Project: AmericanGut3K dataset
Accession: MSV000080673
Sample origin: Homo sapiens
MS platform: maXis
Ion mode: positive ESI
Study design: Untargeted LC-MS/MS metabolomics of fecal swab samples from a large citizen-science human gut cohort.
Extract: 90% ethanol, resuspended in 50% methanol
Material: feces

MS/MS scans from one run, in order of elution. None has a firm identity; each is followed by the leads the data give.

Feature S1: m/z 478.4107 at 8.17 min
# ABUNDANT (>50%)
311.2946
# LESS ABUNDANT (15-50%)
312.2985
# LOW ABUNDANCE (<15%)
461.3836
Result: Composition C26H56NO6+; not identified further. Much of the strong signal is not assigned to this ion.

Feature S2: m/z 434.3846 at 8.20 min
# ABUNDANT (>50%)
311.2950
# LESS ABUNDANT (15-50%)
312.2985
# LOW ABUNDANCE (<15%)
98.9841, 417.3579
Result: Composition C24H52NO5+; not identified further. Much of the strong signal is not assigned to this ion.

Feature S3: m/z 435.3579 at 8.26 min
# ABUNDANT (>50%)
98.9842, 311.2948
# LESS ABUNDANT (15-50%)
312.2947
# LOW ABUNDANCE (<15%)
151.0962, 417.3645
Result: Tentative composition C24H52O4P+. A better scan would help confirm this.

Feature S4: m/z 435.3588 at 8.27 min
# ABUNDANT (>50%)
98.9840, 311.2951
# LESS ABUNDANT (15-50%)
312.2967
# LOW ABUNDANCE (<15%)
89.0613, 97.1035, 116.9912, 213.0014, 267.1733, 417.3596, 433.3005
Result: Composition C24H52O4P+; not identified further. A better scan would help confirm this.

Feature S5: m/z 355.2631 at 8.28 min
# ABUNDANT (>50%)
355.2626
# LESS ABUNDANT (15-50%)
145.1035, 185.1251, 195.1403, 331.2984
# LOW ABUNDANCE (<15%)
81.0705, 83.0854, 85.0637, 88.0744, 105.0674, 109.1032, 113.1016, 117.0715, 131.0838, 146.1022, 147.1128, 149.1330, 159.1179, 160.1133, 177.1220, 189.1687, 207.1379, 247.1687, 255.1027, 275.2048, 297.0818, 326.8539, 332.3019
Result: Tentative composition C24H35O2+. A better scan would help confirm this. Much of the strong signal is not assigned to this ion.

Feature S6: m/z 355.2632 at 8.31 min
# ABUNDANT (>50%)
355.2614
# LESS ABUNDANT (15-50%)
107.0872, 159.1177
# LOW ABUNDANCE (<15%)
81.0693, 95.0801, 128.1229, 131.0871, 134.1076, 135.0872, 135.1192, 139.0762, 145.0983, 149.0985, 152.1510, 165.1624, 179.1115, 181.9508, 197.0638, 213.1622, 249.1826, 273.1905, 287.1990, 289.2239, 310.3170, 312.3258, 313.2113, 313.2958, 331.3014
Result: Small ions: 81.0693 C6H9+.

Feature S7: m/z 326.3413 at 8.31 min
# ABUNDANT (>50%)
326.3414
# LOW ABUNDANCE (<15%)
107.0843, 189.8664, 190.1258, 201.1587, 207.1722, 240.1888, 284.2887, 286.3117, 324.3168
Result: Tentative composition C21H44NO+. A better scan would help confirm this.

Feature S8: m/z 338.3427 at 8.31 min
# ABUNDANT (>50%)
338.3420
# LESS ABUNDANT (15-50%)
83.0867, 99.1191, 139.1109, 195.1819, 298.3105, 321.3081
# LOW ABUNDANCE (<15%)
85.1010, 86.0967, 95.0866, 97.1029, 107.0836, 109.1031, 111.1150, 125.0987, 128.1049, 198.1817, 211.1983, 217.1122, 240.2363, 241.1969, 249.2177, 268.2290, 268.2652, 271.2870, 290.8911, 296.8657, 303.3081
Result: Composition C22H44NO+; not identified further. A better scan would help confirm this.

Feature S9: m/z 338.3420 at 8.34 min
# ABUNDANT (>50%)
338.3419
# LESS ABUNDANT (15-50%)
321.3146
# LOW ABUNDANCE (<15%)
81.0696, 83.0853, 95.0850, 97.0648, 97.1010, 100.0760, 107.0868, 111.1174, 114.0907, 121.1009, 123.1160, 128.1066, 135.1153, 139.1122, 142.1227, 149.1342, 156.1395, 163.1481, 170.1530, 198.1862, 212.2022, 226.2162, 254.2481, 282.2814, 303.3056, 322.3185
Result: Tentatively the lipid FA 22:1 amide (C22H43NO, [M+H]+). Confidence 0.50.
Fragment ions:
- 81.0696: C6H9+
- 83.0853: C6H11+
- 95.0850: C7H11+
- 97.0648: C6H9O+
- 97.1010: C7H13+
- 100.0760: C5H10NO+
- 111.1174: C8H15+
- 114.0907: C6H12NO+
- 121.1009: C9H13+
- 123.1160: C9H15+
- 128.1066: C7H14NO+
- 139.1122: C9H15O+
- 142.1227: C8H16NO+
- 163.1481: C12H19+
- 170.1530: C10H20NO+
- 226.2162: C14H28NO+
- 254.2481: C16H32NO+ (C6H12 lost)
- 321.3146: C22H41O+ (NH3 lost)
- 338.3419: precursor

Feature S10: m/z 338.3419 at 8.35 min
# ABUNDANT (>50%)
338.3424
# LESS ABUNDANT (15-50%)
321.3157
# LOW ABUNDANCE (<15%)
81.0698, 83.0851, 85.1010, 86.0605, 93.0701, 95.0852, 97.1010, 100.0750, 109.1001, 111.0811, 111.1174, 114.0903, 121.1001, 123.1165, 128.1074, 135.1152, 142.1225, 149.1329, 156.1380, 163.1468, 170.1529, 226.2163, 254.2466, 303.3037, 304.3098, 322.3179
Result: Tentatively the lipid FA 22:1 amide (C22H43NO, [M+H]+). Confidence 0.51.
Fragment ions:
- 81.0698: C6H9+
- 83.0851: C6H11+
- 85.1010: C6H13+
- 86.0605: C4H8NO+
- 93.0701: C7H9+
- 95.0852: C7H11+
- 97.1010: C7H13+
- 100.0750: C5H10NO+
- 111.0811: C7H11O+
- 111.1174: C8H15+
- 121.1001: C9H13+
- 123.1165: C9H15+
- 128.1074: C7H14NO+
- 142.1225: C8H16NO+
- 149.1329: C11H17+
- 156.1380: C9H18NO+
- 170.1529: C10H20NO+
- 226.2163: C14H28NO+
- 303.3037: C22H39+ (H2O + NH3 lost)
- 321.3157: C22H41O+ (NH3 lost)
- 338.3424: precursor

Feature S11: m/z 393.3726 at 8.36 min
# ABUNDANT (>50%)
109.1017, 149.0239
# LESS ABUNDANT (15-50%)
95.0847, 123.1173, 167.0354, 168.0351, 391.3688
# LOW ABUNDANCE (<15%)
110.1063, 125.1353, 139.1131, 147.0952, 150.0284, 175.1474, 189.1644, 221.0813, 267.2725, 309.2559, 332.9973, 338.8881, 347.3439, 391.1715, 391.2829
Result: Tentative composition C26H49O2+.

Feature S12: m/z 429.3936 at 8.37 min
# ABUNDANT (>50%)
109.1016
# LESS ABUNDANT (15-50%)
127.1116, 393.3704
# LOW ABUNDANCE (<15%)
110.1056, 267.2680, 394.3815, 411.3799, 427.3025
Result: Composition C26H53O4+; not identified further. A better scan would help confirm this. Confidence 0.91.
Fragment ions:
- 109.1016: C8H13+
- 127.1116: C8H15O+
- 267.2680: C18H35O+

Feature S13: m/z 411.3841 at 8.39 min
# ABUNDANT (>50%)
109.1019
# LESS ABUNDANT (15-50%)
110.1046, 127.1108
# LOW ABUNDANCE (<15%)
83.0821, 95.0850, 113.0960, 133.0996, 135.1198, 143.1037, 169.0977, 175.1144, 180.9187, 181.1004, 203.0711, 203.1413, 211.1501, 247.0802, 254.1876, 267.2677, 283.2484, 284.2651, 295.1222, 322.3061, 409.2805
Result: Tentative composition C26H51O3+. Confidence 0.79.
Fragment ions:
- 95.0850: C7H11+
- 109.1019: C8H13+
- 113.0960: C7H13O+
- 127.1108: C8H15O+
- 267.2677: C18H35O+
Chance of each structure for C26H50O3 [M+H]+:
- 14% 4-(oxolan-2-yl)butan-2-yl octadecanoate, CCCCCCCCCCCCCCCCCC(=O)OC(C)CCC1CCCO1
- 4% 6-(oxiran-2-yl)hexyl octadecanoate, CCCCCCCCCCCCCCCCCC(=O)OCCCCCCC1CO1
- 3% octyl (Z,12R)-12-hydroxyoctadec-9-enoate, CCCCCCCCOC(=O)CCCCCCCC=CCC(O)CCCCCC
- 79% something else

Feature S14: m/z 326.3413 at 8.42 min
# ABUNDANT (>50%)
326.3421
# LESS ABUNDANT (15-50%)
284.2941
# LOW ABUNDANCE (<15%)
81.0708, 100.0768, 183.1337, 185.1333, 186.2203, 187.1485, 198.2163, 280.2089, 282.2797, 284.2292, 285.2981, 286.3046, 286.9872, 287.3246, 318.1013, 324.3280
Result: Tentative composition C21H44NO+. Confidence 0.79.
Fragment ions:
- 81.0708: C6H9+
- 282.2797: C18H36NO+ (C3H8 lost)
- 284.2941: C18H38NO+ (C3H6 lost)
- 326.3421: precursor
Chance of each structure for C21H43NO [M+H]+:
- 11% N-propan-2-yloctadecanamide, CCCCCCCCCCCCCCCCCC(=O)NC(C)C
- 6% 16-methyl-N-propan-2-ylheptadecanamide, CC(C)CCCCCCCCCCCCCCC(=O)NC(C)C
- 3% N-propyloctadecanamide, CCCCCCCCCCCCCCCCCC(=O)NCCC
- 80% something else

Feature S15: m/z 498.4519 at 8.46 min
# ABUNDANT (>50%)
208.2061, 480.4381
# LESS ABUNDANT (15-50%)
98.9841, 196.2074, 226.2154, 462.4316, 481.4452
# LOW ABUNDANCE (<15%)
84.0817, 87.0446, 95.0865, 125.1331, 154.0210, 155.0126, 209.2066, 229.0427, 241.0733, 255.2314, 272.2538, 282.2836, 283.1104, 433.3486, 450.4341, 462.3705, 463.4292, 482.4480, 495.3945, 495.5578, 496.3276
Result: Composition C30H60NO4+; not identified further. A better scan would help confirm this.

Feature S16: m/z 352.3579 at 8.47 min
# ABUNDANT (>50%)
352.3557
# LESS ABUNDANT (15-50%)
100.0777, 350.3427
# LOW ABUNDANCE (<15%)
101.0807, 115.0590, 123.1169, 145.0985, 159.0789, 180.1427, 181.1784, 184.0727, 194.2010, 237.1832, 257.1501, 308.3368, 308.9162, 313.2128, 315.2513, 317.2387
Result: Tentative composition C23H46NO+. A better scan would help confirm this.

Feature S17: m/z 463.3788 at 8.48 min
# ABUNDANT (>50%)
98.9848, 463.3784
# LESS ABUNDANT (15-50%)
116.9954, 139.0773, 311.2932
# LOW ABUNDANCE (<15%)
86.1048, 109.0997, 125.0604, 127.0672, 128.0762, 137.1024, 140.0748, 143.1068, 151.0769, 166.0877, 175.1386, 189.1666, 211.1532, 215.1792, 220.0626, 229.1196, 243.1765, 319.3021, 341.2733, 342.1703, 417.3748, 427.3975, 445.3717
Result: Composition C29H51O4+; not identified further. A better scan would help confirm this. Much of the strong signal is not assigned to this ion.

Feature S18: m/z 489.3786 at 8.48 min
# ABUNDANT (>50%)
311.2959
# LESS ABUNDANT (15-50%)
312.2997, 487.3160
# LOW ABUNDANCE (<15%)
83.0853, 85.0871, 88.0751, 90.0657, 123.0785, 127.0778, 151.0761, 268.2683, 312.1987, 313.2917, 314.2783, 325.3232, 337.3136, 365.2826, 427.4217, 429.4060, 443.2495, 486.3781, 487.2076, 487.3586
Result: Tentative composition C27H53O7+.

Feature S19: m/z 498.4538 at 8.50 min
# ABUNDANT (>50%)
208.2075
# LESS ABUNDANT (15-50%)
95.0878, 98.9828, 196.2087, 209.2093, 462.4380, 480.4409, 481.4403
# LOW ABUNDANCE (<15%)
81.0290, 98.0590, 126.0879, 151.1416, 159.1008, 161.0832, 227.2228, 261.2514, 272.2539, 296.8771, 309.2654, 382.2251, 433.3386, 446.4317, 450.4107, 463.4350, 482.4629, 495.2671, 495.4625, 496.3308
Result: Composition C30H60NO4+; not identified further. A better scan would help confirm this.
